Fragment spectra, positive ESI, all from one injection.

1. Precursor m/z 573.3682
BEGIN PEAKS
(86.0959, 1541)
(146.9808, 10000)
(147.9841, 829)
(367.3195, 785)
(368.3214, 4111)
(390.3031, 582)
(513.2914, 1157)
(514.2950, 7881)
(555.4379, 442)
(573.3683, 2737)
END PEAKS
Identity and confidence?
Likely the lipid LPC 20:1 (C28H56NO7P, [M+Na]+). The selected precursor is its M+1 isotope peak. Confidence 0.82. tR 5.1 min. Collision energy 27.

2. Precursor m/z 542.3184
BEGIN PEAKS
(86.0960, 1980) <C5H12N+>
(89.0590, 861)
(104.1064, 1541) <C5H14NO+>
(133.0849, 955)
(146.9808, 9717) <C2H5NaO4P+>
(337.2713, 4304)
(359.2529, 1107)
(483.2447, 10000) <C23H41NaO7P+ (loss of C3H9N)>
(483.2853, 490)
(542.3161, 3164) <C26H50NNaO7P+ (precursor)>
END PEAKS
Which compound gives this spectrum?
C26H50NNaO7P+; most likely C26H50NO7P as [M+Na]+. No structure assigned. Confidence 0.95. tR 5.2 min. Collision energy 27.

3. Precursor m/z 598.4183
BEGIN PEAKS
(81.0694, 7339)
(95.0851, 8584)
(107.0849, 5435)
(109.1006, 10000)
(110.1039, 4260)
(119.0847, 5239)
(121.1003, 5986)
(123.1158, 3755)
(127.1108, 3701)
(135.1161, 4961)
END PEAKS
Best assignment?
By mass alone: 109.1006 C8H13+, 95.0851 C7H11+. No confident formula. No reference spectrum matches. tR 5.3 min. Collision energy 27.

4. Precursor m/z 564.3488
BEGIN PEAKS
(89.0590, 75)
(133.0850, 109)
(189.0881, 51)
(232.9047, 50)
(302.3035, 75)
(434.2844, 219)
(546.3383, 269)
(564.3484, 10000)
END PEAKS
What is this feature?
Mass differences fit H2O to 546.3383. By mass alone: 89.0590 C4H9O2+. No confident formula. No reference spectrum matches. tR 5.4 min. Collision energy 27.

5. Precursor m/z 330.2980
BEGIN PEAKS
(81.0695, 5479) <C6H9+>
(83.0852, 4346) <C6H11+>
(95.0851, 7783) <C7H11+>
(97.1007, 6118) <C7H13+>
(109.1006, 4780) <C8H13+>
(155.1420, 10000) <C10H19O+>
(245.2247, 8550) <C18H29+ (loss of CH11NO3)>
(263.2352, 6050) <C18H31O+ (loss of CH9NO2)>
(281.2455, 4290) <C18H33O2+ (loss of CH7NO)>
(299.2562, 5415) <C18H35O3+ (loss of CH5N)>
END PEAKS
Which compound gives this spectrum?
C19H40NO3+; most likely C19H36O3 as [M+NH4]+. No structure assigned. Likely class: Fatty Acyls. Confidence 0.73. tR 5.4 min. Collision energy 27.

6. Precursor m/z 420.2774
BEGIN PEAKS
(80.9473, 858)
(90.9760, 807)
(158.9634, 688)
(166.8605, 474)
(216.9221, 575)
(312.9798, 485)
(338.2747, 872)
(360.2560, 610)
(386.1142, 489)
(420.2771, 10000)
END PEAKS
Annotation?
Best ion formula, uncertain: C23H40NaO5+. The selected precursor is its M+1 isotope peak. tR 5.5 min. Collision energy 27.

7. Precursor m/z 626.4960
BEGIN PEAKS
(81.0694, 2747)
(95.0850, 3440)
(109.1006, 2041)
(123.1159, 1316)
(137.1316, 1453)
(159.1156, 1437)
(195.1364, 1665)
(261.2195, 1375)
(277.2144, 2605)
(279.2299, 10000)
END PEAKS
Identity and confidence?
By mass alone: 109.1006 C8H13+, 95.0850 C7H11+. Tentative formulas, best first: C36H68NO7+ (92% of fragment height); C43H64NO2+ (88% of fragment height). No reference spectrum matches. tR 5.6 min. Collision energy 27.

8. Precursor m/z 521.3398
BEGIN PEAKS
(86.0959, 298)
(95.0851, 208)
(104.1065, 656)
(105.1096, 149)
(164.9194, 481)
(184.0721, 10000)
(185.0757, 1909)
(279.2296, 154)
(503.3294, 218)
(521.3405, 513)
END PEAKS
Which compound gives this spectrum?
A weak lead: LPC 18:2, C26H50NO7P, [M+H]+. The selected precursor is its M+1 isotope peak. Confidence 0.68. tR 5.7 min. Collision energy 27.

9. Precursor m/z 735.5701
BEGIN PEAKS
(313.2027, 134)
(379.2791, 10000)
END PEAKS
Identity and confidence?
Likely the lipid MG 18:1 (C21H40O4, [2M+Na]+). Another ion of the same compound would help confirm this. Confidence 0.78. tR 5.7 min. Collision energy 27.

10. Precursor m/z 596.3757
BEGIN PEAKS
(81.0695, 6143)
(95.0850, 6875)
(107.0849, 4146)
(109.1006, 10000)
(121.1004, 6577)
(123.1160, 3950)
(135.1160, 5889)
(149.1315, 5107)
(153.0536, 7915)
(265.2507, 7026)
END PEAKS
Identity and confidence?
By mass alone: 95.0850 C7H11+. Tentative formulas, best first: C32H54NO9+ (100% of fragment height). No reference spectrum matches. The spectrum may be mixed. tR 5.7 min. Collision energy 27.

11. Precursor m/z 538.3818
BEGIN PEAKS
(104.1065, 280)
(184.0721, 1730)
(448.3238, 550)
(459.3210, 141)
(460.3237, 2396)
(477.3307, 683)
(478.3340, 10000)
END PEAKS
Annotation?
Ion formula C27H57NO7P+; adduct and structure open. Much of the strong signal is not assigned to this ion. The spectrum may be mixed. tR 5.8 min. Collision energy 27.

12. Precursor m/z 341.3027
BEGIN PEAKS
(81.0695, 8584) <C6H9+>
(95.0850, 10000) <C7H11+>
(97.1006, 5234) <C7H13+>
(109.1007, 6665) <C8H13+>
(123.1158, 4041) <C9H15+>
(155.1420, 3752) <C10H19O+>
(159.1157, 3572) <C12H15+>
(175.1472, 3435) <C13H19+>
(245.2244, 4514) <C18H29+ (loss of C3H12O3)>
(263.2355, 3792) <C18H31O+ (loss of C3H10O2)>
END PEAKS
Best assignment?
Likely the lipid MG 18:0 (C21H42O4, [M+H-H2O]+). Confidence 0.81. tR 5.8 min. Collision energy 27.

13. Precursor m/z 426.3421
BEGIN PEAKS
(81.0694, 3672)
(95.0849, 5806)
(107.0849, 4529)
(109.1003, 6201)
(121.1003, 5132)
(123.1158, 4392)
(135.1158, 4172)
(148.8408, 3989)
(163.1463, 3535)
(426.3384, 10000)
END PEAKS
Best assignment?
Best ion formula, uncertain: C29H45O2+. The selected precursor is its M+1 isotope peak. Confidence 0.60. tR 5.8 min. Collision energy 27.

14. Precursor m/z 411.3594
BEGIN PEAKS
(81.0695, 4399) <C6H9+>
(95.0851, 6748) <C7H11+>
(107.0849, 4268) <C8H11+>
(109.1005, 5586) <C8H13+>
(121.1004, 4954) <C9H13+>
(123.1161, 4397) <C9H15+>
(135.1159, 5454) <C10H15+>
(149.1314, 4985) <C11H17+>
(161.1314, 3242) <C12H17+>
(411.3586, 10000) <C29H47O+ (precursor)>
END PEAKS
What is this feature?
C29H47O+; most likely C29H46O as [M+H]+. No structure assigned. Likely class: Steroids and steroid derivatives. Confidence 0.82. tR 6.0 min. Collision energy 27.

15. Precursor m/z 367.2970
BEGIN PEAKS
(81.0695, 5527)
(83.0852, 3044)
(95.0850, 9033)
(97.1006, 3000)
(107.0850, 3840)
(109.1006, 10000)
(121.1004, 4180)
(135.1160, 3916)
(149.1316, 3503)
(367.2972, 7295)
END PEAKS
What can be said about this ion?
By mass alone: 109.1006 C8H13+, 107.0850 C8H11+, 97.1006 C7H13+, 83.0852 C6H11+, 81.0695 C6H9+. Tentative formulas, best first: C21H39N2O3+ (93% of fragment height). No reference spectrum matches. tR 6.0 min. Collision energy 27.

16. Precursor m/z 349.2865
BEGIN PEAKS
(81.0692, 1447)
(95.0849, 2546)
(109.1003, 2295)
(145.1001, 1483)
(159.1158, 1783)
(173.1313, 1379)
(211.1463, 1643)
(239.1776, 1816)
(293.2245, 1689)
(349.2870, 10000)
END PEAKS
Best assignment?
Mass differences fit C4H8 to 293.2245. No confident formula. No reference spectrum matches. tR 6.0 min. Collision energy 27.

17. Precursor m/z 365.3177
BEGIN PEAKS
(81.0696, 2458) <C6H9+>
(95.0851, 3889) <C7H11+>
(109.1004, 2998) <C8H13+>
(121.1003, 2098) <C9H13+>
(147.1158, 2383) <C11H15+>
(149.1317, 2793) <C11H17+>
(159.1159, 2708) <C12H15+>
(161.1313, 2417) <C12H17+>
(173.1313, 2085) <C13H17+>
(365.3176, 10000) <C27H41+ (precursor)>
END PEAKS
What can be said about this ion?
Best ion formula, uncertain: C27H41+. Confidence 0.88. tR 6.0 min. Collision energy 27.

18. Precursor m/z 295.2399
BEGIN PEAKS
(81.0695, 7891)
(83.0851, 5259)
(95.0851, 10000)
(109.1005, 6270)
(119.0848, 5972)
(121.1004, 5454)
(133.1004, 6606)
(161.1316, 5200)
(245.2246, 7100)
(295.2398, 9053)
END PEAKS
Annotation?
By mass alone: 95.0851 C7H11+, 83.0851 C6H11+, 81.0695 C6H9+. Tentative formulas, best first: C22H31+ (92% of fragment height). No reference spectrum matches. The spectrum may be mixed. tR 6.0 min. Collision energy 27.

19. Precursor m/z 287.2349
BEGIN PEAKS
(95.0849, 2502) <C7H11+>
(107.0849, 1727) <C8H11+>
(109.1006, 1882) <C8H13+>
(121.1004, 4961) <C9H13+>
(139.1108, 5635) <C9H15O+>
(159.1161, 1826) <C12H15+>
(185.1160, 2803)
(203.1264, 10000)
(269.2249, 2072) <C20H29+ (loss of H2O)>
(287.2349, 1765) <C20H31O+ (precursor)>
END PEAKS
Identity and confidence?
Ion formula C20H31O+; adduct and structure open. Confidence 0.91. tR 6.0 min. Collision energy 27.

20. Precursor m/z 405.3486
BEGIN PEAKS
(81.0695, 1713) <C6H9+>
(95.0851, 2559) <C7H11+>
(107.0850, 1584) <C8H11+>
(109.1006, 2008) <C8H13+>
(119.0849, 1564) <C9H11+>
(121.1005, 1760) <C9H13+>
(147.1159, 1614) <C11H15+>
(159.1158, 1948) <C12H15+>
(173.1314, 1489) <C13H17+>
(405.3488, 10000) <C30H45+ (precursor)>
END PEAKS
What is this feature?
Best ion formula, uncertain: C30H45+. Confidence 0.69. tR 6.0 min. Collision energy 27.

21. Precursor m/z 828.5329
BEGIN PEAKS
(86.0958, 366)
(104.1063, 144)
(124.9994, 156)
(175.8837, 116)
(184.0720, 10000) <C5H15NO4P+>
(309.2784, 206)
(410.0130, 174)
(493.8412, 115)
(645.4683, 263)
(769.4576, 154)
END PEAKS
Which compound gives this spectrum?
Tentatively CCCCCC=CCC1C(=CC2OC2CCCC(=O)OC(COC(=O)CCCCCCCCCCCCCCC)COP(=O)([O-])OCC[N+](C)(C)C)C(=O)CC1O or a related isomer (C44H78NO11P, [M+H]+). Likely class: Glycerophospholipids. Confidence 0.51. tR 6.1 min. Collision energy 27.
Structure candidates for C44H78NO11P [M+H]+, most likely first: CCCCCC=CCC1C(=CC2OC2CCCC(=O)OC(COC(=O)CCCCCCCCCCCCCCC)COP(=O)([O-])OCC[N+](C)(C)C)C(=O)CC1O (0.42); CCCCCCC=CCCCCCCCC(=O)OCC(COP(=O)([O-])OCC[N+](C)(C)C)OC(=O)CCCC=CCC1C(O)CC(=O)C1C=CC(O)CCCCC (0.04); CCCCCCC=CCCCCCCCC(=O)OC(COC(=O)CCCC=CCC1C(O)CC(=O)C1C=CC(O)CCCCC)COP(=O)([O-])OCC[N+](C)(C)C (0.04); something else (0.50)

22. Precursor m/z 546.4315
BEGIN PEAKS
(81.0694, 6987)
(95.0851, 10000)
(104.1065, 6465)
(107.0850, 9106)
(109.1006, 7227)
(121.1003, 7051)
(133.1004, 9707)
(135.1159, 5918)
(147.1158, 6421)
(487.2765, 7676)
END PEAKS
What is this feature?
By mass alone: 109.1006 C8H13+, 107.0850 C8H11+, 104.1065 C5H14NO+, 95.0851 C7H11+. Tentative formulas, best first: C37H56NO2+ (94% of fragment height); C30H60NO7+ (94% of fragment height). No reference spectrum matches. The spectrum may be mixed. tR 6.1 min. Collision energy 27.

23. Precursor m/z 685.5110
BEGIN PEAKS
(83.0597, 903) <C4H7N2+>
(84.0438, 902) <C4H6NO+>
(95.0850, 904) <C7H11+>
(101.0702, 938) <C4H9N2O+>
(129.0650, 7075) <C5H9N2O2+>
(130.0491, 10000) <C5H8NO3+>
(147.0754, 7183) <C5H11N2O3+>
(261.2193, 3059) <C18H29O+>
(328.8318, 2155)
(407.2872, 984) <C23H39N2O4+>
END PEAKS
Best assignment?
C41H69N2O6+; most likely C41H68N2O6 as [M+H]+. No structure assigned. Likely class: Carboxylic acids and derivatives. Confidence 0.90. tR 6.2 min. Collision energy 27.
Structure candidates for C41H68N2O6 [M+H]+, most likely first: CCC=CCC=CCC=CCCCCCCCC(=O)OC(C)CCCC=CCC=CCCCCCCCC(=O)NC(CCC(N)=O)C(=O)O (0.30); CCC=CCC=CCC=CCCCCCCCC(=O)OC(C=CCC=CCCCCC)CCCCCCC(=O)NC(CCC(N)=O)C(=O)O (in silico) (0.05); something else (0.65)

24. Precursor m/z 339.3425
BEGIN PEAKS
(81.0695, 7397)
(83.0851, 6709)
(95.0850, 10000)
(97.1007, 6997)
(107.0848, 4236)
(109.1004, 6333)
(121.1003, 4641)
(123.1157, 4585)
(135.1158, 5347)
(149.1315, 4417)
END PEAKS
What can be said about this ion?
A weak lead: FA 22:1 amide, C22H43NO, [M+H]+. The selected precursor is its M+1 isotope peak. Confidence 0.69. The spectrum may be mixed. tR 6.4 min. Collision energy 27.

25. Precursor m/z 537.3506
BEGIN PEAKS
(445.3403, 140)
(459.3199, 350)
(463.3514, 10000) <C30H48NaO2+ (loss of C2H2O3)>
(477.3313, 1077) <C30H46NaO3+ (loss of C2H4O2)>
(477.3680, 149)
END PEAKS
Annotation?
C32H50NaO5+; most likely C32H50O5 as [M+Na]+. No structure assigned. Another ion of the same compound would help confirm this. Confidence 0.72. The spectrum may be mixed. tR 6.5 min. Collision energy 27.

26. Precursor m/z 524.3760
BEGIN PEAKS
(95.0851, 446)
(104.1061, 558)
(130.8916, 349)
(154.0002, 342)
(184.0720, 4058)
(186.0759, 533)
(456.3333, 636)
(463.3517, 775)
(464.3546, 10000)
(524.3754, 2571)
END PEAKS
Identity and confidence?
Mass differences fit C2H4O2 to 464.3546. By mass alone: 104.1061 C5H14NO+. No confident formula. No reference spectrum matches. tR 6.8 min. Collision energy 27.

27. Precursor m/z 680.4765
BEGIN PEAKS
(148.8356, 743)
(148.8460, 1263)
(179.1420, 1884) <C12H19O+>
(277.2138, 787)
(293.2093, 982)
(439.1997, 594) <C26H32O4P+>
(495.2625, 6201) <C30H40O4P+>
(551.3247, 10000) <C34H48O4P+>
(607.3868, 7456) <C38H56O4P+ (loss of C4H11N)>
(663.4485, 2269) <C42H64O4P+ (loss of NH3)>
END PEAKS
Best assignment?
[M+NH4]+ of C42H63O4P; probably Tris(2,4-di-tert-butylphenyl)phosphate, CC(C)(C)c1ccc(OP(=O)(Oc2ccc(C(C)(C)C)cc2C(C)(C)C)Oc2ccc(C(C)(C)C)cc2C(C)(C)C)c(C(C)(C)C)c1 or a near isomer. Confidence 0.70. tR 6.8 min. Collision energy 27.
Structure candidates for C42H63O4P [M+NH4]+, most likely first: Tris(2,4-di-tert-butylphenyl)phosphate, CC(C)(C)c1ccc(OP(=O)(Oc2ccc(C(C)(C)C)cc2C(C)(C)C)Oc2ccc(C(C)(C)C)cc2C(C)(C)C)c(C(C)(C)C)c1 (0.33); tris(3,5-ditert-butylphenyl) phosphate, CC(C)(C)c1cc(OP(=O)(Oc2cc(C(C)(C)C)cc(C(C)(C)C)c2)Oc2cc(C(C)(C)C)cc(C(C)(C)C)c2)cc(C(C)(C)C)c1 (0.04); something else (0.63)

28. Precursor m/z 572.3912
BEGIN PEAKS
(81.0692, 629) <C6H9+>
(89.0591, 823)
(133.1003, 10000) <C10H13+>
(140.0673, 706)
(149.0950, 566) <C10H13O+>
(153.0898, 1138) <C9H13O2+>
(164.9193, 1327)
(171.1004, 782) <C9H15O3+>
(213.1465, 1030) <C12H21O3+>
(471.4097, 572)
END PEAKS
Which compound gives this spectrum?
C34H54NO6+; most likely C34H50O6 as [M+NH4]+. No structure assigned. Confidence 0.84. tR 6.8 min. Collision energy 27.

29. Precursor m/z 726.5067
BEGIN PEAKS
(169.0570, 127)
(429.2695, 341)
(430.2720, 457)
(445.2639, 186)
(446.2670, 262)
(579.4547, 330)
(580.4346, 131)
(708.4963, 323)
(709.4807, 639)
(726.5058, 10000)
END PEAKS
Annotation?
C41H70N2NaO7+; most likely C41H70N2O7 as [M+Na]+. No structure assigned. The selected precursor is its M+1 isotope peak. Confidence 0.71. tR 6.9 min. Collision energy 27.

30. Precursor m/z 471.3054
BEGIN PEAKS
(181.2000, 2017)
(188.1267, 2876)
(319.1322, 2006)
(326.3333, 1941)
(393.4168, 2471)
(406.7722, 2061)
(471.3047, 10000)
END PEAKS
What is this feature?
Best ion formula, uncertain: C24H48KO6+. Another ion of the same compound would help confirm this. tR 7.0 min. Collision energy 27.

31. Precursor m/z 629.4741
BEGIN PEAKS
(89.0591, 2905)
(135.1159, 4897) <C10H15+>
(179.1419, 8762) <C12H19O+>
(247.1289, 4672)
(263.1233, 4351)
(277.2141, 10000) <C18H29O2+>
(335.2550, 6120) <C21H35O3+>
(349.1956, 3669) <C20H29O5+>
(351.2505, 3446) <C21H35O4+>
(611.4656, 4549) <C39H63O5+ (loss of H2O)>
END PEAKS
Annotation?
Best ion formula, uncertain: C39H65O6+. Confidence 0.53. The spectrum may be mixed. tR 7.0 min. Collision energy 27.

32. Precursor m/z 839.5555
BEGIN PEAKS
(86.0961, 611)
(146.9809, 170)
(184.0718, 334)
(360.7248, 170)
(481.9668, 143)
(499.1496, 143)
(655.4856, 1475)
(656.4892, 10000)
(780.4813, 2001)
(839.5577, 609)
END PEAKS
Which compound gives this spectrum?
Mass differences fit C3H9N to 780.4813. By mass alone: 86.0961 C5H12N+. No confident formula. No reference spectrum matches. tR 7.0 min. Collision energy 27.

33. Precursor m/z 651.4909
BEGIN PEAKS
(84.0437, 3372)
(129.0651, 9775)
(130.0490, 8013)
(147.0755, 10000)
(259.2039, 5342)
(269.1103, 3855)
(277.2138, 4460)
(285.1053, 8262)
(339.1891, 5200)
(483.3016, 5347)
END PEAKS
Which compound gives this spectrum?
No confident formula. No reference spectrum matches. tR 7.1 min. Collision energy 27.

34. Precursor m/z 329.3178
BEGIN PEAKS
(81.0694, 4727) <C6H9+>
(95.0850, 6807) <C7H11+>
(109.1006, 4509) <C8H13+>
(121.1005, 7104) <C9H13+>
(123.1162, 4570) <C9H15+>
(135.1160, 4243) <C10H15+>
(161.1313, 4402) <C12H17+>
(175.1467, 6846) <C13H19+>
(226.8842, 7285)
(329.3181, 10000) <C24H41+ (precursor)>
END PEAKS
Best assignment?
Ion formula C24H41+; adduct and structure open. Confidence 0.97. tR 7.2 min. Collision energy 27.

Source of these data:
Sample origin: Helicoverpa armigera
Acquired on: Thermo Fusion Tribrid Orbitrap
Treatment: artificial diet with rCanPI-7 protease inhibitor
Time: late response (48 h)
Method: positive mode
Medium: artificial diet
Material: whole larvae
Sample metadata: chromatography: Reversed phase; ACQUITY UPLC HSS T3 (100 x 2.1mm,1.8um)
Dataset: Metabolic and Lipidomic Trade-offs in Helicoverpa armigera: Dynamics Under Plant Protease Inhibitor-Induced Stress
